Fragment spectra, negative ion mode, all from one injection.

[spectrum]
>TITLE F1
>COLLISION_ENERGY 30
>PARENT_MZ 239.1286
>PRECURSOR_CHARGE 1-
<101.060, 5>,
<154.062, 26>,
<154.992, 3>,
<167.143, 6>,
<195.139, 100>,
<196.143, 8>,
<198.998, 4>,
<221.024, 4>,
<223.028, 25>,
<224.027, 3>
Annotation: Ion formula C13H19O4-; adduct and structure open. A better scan would help confirm this. Retention 810 s.

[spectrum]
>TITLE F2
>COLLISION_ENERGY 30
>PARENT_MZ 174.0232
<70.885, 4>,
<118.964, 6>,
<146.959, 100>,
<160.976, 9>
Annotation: Likely inorganic or metal-containing ion. Retention 810 s.

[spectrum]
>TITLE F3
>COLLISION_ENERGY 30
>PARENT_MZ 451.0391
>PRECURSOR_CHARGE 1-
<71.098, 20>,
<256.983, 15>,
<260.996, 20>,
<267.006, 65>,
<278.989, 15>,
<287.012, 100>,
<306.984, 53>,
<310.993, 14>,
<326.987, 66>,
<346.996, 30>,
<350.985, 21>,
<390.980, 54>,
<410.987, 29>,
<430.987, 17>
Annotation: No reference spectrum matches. Ranked ion formulas (unconfirmed): C14H16N2O13P- 0.19. Retention 806 s.

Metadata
Organism: Homo sapiens
Acquired on: Agilent 6545 QTOF
Preparation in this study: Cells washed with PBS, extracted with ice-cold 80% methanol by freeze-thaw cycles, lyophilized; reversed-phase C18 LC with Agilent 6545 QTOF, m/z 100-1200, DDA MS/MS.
Extract: 80% methanol
Genotype: KDM2B knockdown (shKDM2B)
Material: breast cancer cells
Strain: MDA-MB-231
This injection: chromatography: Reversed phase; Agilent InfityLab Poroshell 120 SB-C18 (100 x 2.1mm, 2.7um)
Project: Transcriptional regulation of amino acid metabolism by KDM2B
